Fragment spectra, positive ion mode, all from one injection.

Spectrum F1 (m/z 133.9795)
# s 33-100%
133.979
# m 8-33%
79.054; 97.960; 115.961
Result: Likely inorganic or metal-containing ion. This scan alone may not settle the call. RT 1.0 min.

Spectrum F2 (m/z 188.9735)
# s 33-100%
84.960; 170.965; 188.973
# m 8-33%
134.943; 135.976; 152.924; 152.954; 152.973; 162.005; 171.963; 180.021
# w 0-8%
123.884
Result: Likely inorganic or metal-containing ion. RT 1.0 min.

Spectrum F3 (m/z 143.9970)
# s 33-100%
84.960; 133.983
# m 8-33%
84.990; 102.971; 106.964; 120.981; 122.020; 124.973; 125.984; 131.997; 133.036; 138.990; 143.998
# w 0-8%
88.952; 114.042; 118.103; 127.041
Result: Likely inorganic or metal-containing ion. RT 1.1 min.

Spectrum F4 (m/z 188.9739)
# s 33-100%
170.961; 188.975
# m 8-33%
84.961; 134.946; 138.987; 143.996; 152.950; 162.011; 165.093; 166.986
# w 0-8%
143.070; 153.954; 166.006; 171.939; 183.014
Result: Likely inorganic or metal-containing ion. RT 1.1 min.

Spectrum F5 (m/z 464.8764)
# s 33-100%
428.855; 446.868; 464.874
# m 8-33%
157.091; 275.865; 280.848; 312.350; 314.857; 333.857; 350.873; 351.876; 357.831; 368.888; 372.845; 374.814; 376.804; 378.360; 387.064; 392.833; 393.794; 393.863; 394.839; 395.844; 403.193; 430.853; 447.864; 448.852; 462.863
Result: Neutral losses: H2O to 446.868, 2 H2O to 428.855. No formula scored well. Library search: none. RT 1.1 min.

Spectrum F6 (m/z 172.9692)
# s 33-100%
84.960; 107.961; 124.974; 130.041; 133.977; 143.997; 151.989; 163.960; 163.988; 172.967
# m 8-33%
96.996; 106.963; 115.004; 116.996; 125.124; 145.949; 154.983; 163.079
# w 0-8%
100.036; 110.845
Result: Likely inorganic or metal-containing ion. This scan alone may not settle the call. RT 1.1 min.

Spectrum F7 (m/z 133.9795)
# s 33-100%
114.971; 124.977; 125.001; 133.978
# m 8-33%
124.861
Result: Likely inorganic or metal-containing ion. This scan alone may not settle the call. RT 1.1 min.

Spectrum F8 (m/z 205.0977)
# s 33-100%
188.072 [C11H10NO2+]
# m 8-33%
144.084; 146.061 [C9H8NO+]; 152.956; 158.013; 159.090 [C10H11N2+]; 170.966; 177.020; 185.970; 186.971; 188.972; 195.048; 205.096 [C11H13N2O2+ precursor]
# w 0-8%
96.994; 143.072; 146.166; 146.962; 159.117; 188.218; 189.070; 193.197
Result: Ion C11H13N2O2+, likely [M+H]+ of C11H12N2O2; structure open. RT 1.1 min.
Possible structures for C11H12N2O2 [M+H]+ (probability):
Tryptophan, NC(Cc1c[nH]c2ccccc12)C(=O)O, p=23%
2-(1H-indol-3-ylmethylamino)acetic acid, O=C(O)CNCc1c[nH]c2ccccc12, p=4%
none of these, p=73%

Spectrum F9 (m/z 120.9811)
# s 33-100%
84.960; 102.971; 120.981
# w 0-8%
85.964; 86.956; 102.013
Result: Neutral losses: H2O to 102.971, 2 H2O to 84.960. No formula scored well. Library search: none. RT 1.1 min.

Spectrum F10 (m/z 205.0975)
# s 33-100%
188.071 [C11H10NO2+]; 205.097 [C11H13N2O2+ precursor]
# m 8-33%
146.059 [C9H8NO+]; 186.963; 188.969; 188.986; 189.073
# w 0-8%
134.946; 142.992; 143.136; 147.062; 159.088; 170.972; 176.072 [C10H10NO2+]; 182.979; 185.929; 185.988; 195.029
Result: [M+H]+ of C11H12N2O2; best candidate, uncertain: Tryptophan, NC(Cc1c[nH]c2ccccc12)C(=O)O. Likely class: Indoles and derivatives. This scan alone may not settle the call. RT 1.2 min.
Possible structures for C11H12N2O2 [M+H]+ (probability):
Tryptophan, NC(Cc1c[nH]c2ccccc12)C(=O)O, p=70%
2-(1H-indol-3-ylmethylamino)acetic acid, O=C(O)CNCc1c[nH]c2ccccc12, p=4%
none of these, p=26%

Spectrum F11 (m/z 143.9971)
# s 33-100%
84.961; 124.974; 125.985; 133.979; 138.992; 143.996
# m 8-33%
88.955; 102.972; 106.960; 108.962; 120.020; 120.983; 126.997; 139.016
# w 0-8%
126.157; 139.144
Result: Likely inorganic or metal-containing ion. RT 1.2 min.

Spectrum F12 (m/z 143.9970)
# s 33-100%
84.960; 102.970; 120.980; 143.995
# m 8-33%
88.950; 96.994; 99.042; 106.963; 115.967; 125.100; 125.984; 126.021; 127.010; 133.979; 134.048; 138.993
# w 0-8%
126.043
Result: Likely inorganic or metal-containing ion. RT 1.2 min.

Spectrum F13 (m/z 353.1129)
# s 33-100%
307.109 [C18H15N2O3+]
# m 8-33%
263.082 [C16H11N2O2+]; 275.862; 308.112; 308.908; 310.890; 328.980; 333.029; 340.403
# w 0-8%
175.032; 207.037; 220.066; 236.865; 266.002; 290.891; 294.892; 307.219; 310.376; 314.895; 315.380; 322.891; 326.919; 328.377; 333.254; 334.885; 335.863; 336.903; 338.885
Result: Ion formula probably C19H17N2O5+. This scan alone may not settle the call. RT 1.2 min.

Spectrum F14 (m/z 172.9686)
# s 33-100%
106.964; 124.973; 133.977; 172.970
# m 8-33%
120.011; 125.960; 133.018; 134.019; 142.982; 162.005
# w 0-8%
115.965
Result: Likely inorganic or metal-containing ion. RT 1.2 min.

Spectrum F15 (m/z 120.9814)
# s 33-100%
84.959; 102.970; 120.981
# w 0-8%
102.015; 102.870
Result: Reads as calcium adduct ion (CaCH5O4+). This scan alone may not settle the call. RT 1.2 min.

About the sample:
Organism: Homo sapiens
Acquired on: maXis
Extract: ethanol-water 1:1
Clinical group: healthy
Method: C18 reverse phase, ESI positive, maXis
Material: facial skin swab
Title: Shiseido skin samples
Tags: skin, beauty products
